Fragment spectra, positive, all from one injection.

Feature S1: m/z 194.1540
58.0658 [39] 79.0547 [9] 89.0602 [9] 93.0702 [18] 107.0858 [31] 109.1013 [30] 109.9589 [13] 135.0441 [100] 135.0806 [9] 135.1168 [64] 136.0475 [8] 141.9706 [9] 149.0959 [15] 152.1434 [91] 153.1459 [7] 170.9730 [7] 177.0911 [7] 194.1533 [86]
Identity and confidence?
Composition C12H20NO+; not identified further. Estimated probability 0.96. RT 5.2 min.
Peaks:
- 58.0658 C3H8N+
- 79.0547 C6H7+
- 93.0702 C7H9+
- 107.0858 C8H11+ (loss of C4H9NO)
- 109.1013 C8H13+ (loss of C4H7NO)
- 135.0806 C9H11O+ (loss of C3H9N)
- 135.1168 C10H15+ (loss of C2H5NO)
- 149.0959 C10H13O+ (loss of C2H7N)
- 152.1434 C10H18N+ (loss of C2H2O)
- 194.1533 C12H20NO+ (precursor)

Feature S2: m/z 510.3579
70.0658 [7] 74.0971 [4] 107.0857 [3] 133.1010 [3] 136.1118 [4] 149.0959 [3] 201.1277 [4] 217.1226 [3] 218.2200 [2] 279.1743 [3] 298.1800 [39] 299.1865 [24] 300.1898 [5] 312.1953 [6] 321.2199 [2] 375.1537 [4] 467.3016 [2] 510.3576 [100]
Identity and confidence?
Low-mass fragments fit 149.0959 C10H13O+, 136.1118 C9H14N+, 107.0857 C8H11+. RT 6.0 min.

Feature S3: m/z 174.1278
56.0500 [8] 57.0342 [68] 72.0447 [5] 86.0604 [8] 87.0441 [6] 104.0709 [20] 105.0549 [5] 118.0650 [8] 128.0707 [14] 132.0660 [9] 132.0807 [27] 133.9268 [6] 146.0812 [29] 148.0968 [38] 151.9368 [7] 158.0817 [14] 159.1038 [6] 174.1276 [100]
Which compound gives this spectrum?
Tentative composition C12H16N+. Some main peaks are unassigned, so the spectrum may be mixed. RT 5.1 min.

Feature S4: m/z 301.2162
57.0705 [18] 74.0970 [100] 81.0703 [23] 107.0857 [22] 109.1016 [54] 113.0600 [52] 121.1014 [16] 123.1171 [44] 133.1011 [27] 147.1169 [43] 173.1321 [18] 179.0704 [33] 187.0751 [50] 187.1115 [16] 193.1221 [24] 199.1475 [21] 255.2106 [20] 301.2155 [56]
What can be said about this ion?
Composition C20H29O2+; not identified further. Estimated probability 1.00. RT 6.3 min.
Peaks:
- 57.0705 C4H9+
- 81.0703 C6H9+
- 107.0857 C8H11+
- 109.1016 C8H13+
- 113.0600 C6H9O2+
- 123.1171 C9H15+
- 147.1169 C11H15+
- 173.1321 C13H17+
- 187.0751 C12H11O2+
- 187.1115 C13H15O+
- 193.1221 C12H17O2+
- 199.1475 C15H19+
- 255.2106 C19H27+ (loss of CH2O2)
- 301.2155 C20H29O2+ (precursor)
Ranked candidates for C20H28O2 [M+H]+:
- dehydroabietic acid, CC(C)c1ccc2c(c1)CCC1C(C)(C(=O)O)CCCC21C 8%
- CC12C=CC3(CCC4C(C)(C(=O)O)CCCC4(C)C3=CC1)C2 4%
- none of these 88%

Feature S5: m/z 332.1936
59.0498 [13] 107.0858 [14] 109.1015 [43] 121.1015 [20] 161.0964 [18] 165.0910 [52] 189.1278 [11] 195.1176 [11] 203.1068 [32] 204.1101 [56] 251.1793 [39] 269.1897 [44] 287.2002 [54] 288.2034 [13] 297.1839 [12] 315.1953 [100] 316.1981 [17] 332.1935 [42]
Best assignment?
Composition C20H27O4+; not identified further. What was isolated is the M+1 isotope of that ion. Estimated probability 0.90. RT 6.0 min.

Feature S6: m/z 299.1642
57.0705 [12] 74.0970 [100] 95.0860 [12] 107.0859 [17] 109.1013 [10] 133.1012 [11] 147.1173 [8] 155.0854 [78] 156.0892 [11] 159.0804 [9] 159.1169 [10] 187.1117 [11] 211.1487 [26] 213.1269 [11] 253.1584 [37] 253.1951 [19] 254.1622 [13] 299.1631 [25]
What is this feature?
Composition C19H23O3+; not identified further. Estimated probability 1.00. RT 6.0 min.
Peaks:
- 57.0705 C4H9+
- 95.0860 C7H11+
- 107.0859 C8H11+
- 109.1013 C8H13+
- 147.1173 C11H15+
- 155.0854 C12H11+
- 159.0804 C11H11O+
- 159.1169 C12H15+
- 187.1117 C13H15O+
- 211.1487 C16H19+ (loss of C3H4O3)
- 213.1269 C15H17O+ (loss of C4H6O2)
- 253.1584 C18H21O+ (loss of CH2O2)
- 299.1631 C19H23O3+ (precursor)

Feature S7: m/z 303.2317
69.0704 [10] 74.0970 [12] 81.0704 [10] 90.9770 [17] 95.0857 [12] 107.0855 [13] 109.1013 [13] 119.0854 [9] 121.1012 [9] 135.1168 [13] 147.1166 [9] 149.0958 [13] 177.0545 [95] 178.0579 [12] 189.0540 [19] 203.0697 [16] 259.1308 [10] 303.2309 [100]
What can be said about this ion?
Tentative composition C20H31O2+. RT 4.6 min.

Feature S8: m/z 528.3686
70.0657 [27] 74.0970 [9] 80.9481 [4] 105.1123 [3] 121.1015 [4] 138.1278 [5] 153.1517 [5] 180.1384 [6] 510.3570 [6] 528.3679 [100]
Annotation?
Tentative composition C32H50NO5+. Estimated probability 0.51. RT 4.9 min.
Peaks:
- 70.0657 C4H8N+
- 74.0970 C4H12N+
- 138.1278 C9H16N+
- 180.1384 C11H18NO+
- 510.3570 C32H48NO4+ (loss of H2O)
- 528.3679 C32H50NO5+ (precursor)
Ranked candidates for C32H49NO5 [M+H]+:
- CCCCCCC(C)(C)c1cc(O)c2c(c1)OC(C)(C)C1CC=C(C(O)CN3CCCC(OC=O)C3)CC21 12%
- none of these 88%

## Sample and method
Source given for the study: environmental samples
Instrument: Q Exactive HF
Preparation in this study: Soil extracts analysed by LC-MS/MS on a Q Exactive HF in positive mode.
Method: positive mode LC-MS/MS, Q Exactive HF
Setting: forest
Material: forest soil
Project: Tuebingen Forest Soil Meta-Metabolome
Tags: Soil, Meta-Metabolome
